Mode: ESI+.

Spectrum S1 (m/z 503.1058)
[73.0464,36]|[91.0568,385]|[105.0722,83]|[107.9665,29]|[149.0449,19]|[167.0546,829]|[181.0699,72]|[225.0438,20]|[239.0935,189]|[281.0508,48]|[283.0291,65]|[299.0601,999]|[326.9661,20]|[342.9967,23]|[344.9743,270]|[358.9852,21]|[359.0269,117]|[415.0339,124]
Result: Likely siloxane background ion. Eluted at 1072 s.

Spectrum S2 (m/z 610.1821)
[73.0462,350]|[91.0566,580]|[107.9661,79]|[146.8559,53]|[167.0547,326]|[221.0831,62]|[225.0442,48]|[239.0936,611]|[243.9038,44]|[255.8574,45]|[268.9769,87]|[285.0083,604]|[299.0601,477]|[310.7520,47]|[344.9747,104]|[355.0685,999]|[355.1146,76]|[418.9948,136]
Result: Likely siloxane background ion. Eluted at 1072 s.

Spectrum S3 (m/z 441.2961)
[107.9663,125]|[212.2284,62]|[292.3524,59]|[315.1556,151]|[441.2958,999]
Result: Best ion formula, uncertain: C26H42NaO4+. Eluted at 1073 s.

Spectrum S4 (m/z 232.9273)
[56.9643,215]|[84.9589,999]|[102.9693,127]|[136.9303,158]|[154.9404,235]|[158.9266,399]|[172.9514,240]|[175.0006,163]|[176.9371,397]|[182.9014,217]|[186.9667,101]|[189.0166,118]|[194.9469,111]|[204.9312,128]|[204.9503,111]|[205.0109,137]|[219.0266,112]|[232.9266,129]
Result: Likely inorganic or metal-containing ion. Eluted at 1073 s.

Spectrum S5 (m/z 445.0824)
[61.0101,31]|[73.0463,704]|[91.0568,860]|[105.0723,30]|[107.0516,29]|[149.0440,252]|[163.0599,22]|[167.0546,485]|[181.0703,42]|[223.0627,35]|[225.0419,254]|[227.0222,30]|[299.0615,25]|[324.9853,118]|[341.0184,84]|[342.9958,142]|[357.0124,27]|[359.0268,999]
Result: Likely siloxane background ion. Eluted at 1074 s.

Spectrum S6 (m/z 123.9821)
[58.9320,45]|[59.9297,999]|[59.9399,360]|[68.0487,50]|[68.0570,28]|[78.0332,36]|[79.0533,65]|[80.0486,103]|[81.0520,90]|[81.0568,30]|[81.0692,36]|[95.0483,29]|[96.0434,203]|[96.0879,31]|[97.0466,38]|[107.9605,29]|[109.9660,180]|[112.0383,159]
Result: No formula scored well. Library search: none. Eluted at 1074 s.

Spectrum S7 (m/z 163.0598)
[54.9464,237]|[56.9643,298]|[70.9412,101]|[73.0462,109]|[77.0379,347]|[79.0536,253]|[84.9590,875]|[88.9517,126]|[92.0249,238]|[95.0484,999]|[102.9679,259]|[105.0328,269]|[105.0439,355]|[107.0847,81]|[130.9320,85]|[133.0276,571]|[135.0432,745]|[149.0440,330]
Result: Best ion formula, uncertain: C6H11O5+. Another ion of the same compound would help confirm this. Eluted at 1074 s.

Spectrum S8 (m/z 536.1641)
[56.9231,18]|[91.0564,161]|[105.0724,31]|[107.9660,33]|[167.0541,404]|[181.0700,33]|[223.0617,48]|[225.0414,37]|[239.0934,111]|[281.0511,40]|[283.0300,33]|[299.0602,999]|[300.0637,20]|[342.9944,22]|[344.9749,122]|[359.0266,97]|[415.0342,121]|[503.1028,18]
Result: Likely siloxane background ion. Eluted at 1074 s.

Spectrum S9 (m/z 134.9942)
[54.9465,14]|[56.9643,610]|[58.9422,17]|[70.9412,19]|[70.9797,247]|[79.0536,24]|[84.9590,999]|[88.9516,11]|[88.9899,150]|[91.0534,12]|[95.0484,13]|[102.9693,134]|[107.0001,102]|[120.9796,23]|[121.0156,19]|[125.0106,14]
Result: Likely inorganic or metal-containing ion. Eluted at 1074 s.

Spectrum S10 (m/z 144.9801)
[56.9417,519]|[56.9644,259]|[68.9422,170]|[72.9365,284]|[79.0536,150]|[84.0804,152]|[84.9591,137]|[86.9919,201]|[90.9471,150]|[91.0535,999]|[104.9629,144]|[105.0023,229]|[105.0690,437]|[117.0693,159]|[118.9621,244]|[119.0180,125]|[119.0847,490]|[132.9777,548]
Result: Precursor loses 3 H2O to 90.9471, C2H4O2 to 84.9591. No formula scored well. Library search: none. Eluted at 1075 s.

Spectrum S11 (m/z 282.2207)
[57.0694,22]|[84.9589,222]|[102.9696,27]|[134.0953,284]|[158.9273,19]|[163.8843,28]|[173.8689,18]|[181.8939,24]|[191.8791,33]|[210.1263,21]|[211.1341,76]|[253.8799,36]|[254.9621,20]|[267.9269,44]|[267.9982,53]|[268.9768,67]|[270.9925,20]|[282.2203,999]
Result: Composition C20H28N+; not identified further. Eluted at 1075 s.

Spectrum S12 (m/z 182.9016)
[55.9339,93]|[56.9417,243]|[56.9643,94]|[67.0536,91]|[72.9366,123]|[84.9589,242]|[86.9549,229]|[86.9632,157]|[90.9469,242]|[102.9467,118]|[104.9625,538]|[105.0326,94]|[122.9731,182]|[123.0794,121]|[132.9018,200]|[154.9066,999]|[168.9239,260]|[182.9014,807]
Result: Likely inorganic or metal-containing ion. Eluted at 1075 s.

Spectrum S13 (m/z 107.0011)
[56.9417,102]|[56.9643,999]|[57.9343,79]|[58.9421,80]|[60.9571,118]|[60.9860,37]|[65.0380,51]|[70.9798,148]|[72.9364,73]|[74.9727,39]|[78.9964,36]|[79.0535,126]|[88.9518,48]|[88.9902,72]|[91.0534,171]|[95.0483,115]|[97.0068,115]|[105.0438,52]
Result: Precursor loses 2 H2O to 70.9798. No formula scored well. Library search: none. Eluted at 1075 s.

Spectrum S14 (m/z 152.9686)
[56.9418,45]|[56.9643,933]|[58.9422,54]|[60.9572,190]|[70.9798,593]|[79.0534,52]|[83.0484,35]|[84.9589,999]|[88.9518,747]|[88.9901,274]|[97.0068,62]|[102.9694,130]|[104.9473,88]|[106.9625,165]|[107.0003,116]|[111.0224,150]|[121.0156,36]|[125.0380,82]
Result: Precursor loses CH2O2 to 106.9625, CH2O2 + H2O to 88.9518. No formula scored well. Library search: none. Eluted at 1076 s.

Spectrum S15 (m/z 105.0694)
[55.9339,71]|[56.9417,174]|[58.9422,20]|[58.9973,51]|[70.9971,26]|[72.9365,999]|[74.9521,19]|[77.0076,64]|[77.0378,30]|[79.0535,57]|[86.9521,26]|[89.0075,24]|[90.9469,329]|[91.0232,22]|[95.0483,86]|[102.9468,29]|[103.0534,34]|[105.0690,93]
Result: Best ion formula, uncertain: C8H9+. Much of the strong signal is not assigned to this ion. Eluted at 1076 s.

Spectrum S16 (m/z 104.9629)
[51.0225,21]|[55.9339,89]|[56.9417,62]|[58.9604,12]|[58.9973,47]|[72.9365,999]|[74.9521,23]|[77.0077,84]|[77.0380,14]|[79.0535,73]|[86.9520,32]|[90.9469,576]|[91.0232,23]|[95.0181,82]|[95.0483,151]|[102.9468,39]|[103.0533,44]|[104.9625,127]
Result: Likely inorganic or metal-containing ion. Eluted at 1076 s.

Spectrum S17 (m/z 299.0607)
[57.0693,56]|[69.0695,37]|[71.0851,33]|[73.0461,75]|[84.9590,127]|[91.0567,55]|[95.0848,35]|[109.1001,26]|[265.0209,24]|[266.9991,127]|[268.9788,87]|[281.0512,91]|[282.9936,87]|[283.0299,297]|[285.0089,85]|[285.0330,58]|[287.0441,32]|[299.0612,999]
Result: Fragments with one fitting formula: 95.0848 C7H11+, 71.0851 C5H11+, 69.0695 C5H9+, 57.0693 C4H9+. No formula scored well. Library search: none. Eluted at 1076 s.

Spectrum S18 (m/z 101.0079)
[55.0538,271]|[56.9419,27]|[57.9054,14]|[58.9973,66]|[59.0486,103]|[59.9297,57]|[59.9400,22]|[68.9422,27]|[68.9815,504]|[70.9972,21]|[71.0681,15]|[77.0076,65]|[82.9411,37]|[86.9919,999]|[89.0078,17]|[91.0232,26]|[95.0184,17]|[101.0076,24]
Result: Probably not a sample metabolite as such: magnesium adduct ion, MgC2H5O3+. Eluted at 1077 s.

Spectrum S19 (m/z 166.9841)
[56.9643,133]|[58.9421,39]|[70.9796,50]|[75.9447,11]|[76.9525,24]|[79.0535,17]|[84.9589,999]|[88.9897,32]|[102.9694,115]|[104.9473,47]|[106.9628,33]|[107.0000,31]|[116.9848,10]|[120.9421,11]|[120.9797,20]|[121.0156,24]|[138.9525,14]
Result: Likely inorganic or metal-containing ion. Eluted at 1077 s.

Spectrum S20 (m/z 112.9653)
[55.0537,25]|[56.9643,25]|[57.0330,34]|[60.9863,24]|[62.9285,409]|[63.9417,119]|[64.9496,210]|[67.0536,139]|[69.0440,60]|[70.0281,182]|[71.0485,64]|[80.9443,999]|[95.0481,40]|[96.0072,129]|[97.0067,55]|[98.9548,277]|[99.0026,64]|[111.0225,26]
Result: No formula scored well. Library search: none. Eluted at 1077 s.

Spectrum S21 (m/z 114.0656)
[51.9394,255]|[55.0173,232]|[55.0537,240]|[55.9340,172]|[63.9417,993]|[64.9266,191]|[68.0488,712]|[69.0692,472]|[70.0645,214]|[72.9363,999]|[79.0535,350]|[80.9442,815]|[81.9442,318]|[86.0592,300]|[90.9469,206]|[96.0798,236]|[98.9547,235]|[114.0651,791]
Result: Ion C4H8N3O+, likely [M+H]+ of C4H7N3O; structure open. Eluted at 1078 s.

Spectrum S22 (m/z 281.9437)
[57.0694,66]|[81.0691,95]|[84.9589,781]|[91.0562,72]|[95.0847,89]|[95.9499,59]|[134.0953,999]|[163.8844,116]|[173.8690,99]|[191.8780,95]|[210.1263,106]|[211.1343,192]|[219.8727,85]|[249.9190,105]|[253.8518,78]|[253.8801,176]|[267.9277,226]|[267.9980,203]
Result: Fragments with one fitting formula: 81.0691 C6H9+, 57.0694 C4H9+. No formula scored well. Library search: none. Eluted at 1078 s.

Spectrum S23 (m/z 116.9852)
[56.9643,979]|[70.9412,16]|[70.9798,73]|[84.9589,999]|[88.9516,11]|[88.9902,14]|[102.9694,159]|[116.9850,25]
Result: Likely inorganic or metal-containing ion. Eluted at 1078 s.

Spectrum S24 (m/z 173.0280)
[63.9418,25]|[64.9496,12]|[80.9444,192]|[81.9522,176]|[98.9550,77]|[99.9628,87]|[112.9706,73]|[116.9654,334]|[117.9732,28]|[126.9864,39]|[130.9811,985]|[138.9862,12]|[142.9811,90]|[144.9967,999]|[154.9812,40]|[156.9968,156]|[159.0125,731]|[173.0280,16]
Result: Likely inorganic or metal-containing ion. Eluted at 1078 s.

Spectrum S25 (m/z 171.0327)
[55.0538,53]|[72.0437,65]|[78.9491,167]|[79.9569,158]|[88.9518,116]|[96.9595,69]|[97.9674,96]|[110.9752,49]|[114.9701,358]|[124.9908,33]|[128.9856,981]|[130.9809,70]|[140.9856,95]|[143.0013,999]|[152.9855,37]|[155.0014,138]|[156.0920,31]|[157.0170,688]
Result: Likely inorganic or metal-containing ion. Eluted at 1078 s.

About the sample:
Acquired on: Orbitrap Fusion Lumos
Study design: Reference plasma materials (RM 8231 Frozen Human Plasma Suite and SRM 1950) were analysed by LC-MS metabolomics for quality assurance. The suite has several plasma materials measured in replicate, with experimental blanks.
Method: C18 HSS T3, positive mode
Run type: blank
Title: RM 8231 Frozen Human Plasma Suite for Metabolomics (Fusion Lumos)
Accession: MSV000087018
